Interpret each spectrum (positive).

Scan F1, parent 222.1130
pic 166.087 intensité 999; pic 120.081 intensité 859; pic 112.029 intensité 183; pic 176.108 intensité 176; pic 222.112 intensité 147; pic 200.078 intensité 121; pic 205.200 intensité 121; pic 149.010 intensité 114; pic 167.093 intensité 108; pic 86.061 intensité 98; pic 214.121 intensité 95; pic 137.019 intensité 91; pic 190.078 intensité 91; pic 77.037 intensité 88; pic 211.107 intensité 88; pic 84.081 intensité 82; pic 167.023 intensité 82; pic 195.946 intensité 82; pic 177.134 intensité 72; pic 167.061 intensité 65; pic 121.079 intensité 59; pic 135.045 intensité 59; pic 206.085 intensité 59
Neutral losses: CH2O2 to 176.108. Ion formula probably C12H16NO3+. The call may need more than this one scan. Confidence 0.65. Retention 186 s.
Possible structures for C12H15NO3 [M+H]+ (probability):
  0.40 3-phenyl-2-(propanoylamino)propanoic acid, CCC(=O)NC(Cc1ccccc1)C(=O)O
  0.60 not listed

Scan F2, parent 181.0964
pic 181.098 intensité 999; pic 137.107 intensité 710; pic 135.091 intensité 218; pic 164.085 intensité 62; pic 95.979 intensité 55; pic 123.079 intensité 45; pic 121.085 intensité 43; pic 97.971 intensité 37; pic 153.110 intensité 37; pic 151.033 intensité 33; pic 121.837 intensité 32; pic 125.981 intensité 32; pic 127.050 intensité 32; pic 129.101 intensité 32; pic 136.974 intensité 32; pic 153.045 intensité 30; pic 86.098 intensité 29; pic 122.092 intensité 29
Neutral losses: CO2 to 137.107, CH2O2 to 135.091. Ion formula probably C9H13N2O2+. This scan alone may not settle the call. Confidence 0.87. Retention 155 s.

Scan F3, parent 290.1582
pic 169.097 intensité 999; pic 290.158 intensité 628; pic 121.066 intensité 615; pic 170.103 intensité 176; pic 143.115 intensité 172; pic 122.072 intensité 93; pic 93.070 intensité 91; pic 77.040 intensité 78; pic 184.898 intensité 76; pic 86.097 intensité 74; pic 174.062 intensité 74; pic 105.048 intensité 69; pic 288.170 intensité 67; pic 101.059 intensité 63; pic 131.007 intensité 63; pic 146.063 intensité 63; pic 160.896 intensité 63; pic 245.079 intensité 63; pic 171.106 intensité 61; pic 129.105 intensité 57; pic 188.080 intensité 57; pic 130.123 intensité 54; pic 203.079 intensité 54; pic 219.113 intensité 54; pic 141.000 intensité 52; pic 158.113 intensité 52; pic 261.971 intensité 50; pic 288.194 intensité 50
Small ions: 169.097 C8H13N2O2+, 93.070 C7H9+. Retention 139 s.

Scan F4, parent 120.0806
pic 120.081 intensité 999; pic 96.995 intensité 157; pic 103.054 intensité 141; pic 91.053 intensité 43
Neutral losses: NH3 to 103.054. Ion formula probably C8H10N+. May be an in-source fragment. Retention 163 s.

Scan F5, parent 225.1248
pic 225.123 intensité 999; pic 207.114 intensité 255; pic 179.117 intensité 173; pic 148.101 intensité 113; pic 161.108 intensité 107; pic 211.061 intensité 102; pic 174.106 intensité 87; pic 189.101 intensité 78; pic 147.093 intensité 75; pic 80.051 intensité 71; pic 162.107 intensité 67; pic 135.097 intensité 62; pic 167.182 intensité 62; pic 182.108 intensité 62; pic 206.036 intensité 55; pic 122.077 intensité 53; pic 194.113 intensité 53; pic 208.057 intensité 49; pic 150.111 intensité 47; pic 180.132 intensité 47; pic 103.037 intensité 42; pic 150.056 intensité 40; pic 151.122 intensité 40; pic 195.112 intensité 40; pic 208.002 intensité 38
Neutral losses: H2O to 207.114, CH2O2 + H2O to 161.108. Small ions: 161.108 C10H13N2+. Retention 141 s.

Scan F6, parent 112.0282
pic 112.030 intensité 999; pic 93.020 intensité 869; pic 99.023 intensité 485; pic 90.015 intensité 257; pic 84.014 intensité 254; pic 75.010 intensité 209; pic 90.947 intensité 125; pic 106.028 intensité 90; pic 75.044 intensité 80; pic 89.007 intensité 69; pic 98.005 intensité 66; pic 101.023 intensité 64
No annotation. Retention 142 s.

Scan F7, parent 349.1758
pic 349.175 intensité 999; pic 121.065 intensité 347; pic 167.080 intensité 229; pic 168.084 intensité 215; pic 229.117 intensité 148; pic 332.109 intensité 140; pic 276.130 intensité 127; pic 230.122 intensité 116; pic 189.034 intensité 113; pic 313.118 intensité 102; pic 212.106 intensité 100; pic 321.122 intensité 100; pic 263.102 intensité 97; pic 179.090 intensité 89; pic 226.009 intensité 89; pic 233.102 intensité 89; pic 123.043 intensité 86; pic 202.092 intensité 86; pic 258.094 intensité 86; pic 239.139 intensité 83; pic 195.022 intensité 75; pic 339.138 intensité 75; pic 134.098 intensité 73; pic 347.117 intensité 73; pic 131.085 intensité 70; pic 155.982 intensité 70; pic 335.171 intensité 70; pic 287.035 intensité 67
Small ions: 121.065 C8H9O+. Retention 137 s.

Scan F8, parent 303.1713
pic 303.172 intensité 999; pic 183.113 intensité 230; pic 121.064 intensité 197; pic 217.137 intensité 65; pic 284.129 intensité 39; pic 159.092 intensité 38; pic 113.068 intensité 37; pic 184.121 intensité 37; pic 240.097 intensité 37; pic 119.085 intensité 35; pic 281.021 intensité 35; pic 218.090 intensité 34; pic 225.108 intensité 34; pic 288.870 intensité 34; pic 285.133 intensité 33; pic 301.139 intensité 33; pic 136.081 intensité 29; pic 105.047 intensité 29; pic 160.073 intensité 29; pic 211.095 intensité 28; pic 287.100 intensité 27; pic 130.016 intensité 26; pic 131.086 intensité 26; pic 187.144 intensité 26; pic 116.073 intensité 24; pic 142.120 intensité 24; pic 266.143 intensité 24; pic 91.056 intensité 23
Small ions: 159.092 C10H11N2+, 131.086 C10H11+. Retention 154 s.

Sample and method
Organism: Homo sapiens
Mass spectrometer: maXis
Study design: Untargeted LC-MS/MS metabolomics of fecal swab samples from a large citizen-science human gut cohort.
Clinical group: unhealthy (not otherwise specified)
Material: feces
Extract: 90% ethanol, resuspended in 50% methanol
Project: AmericanGut3K dataset
Tags: Fecal
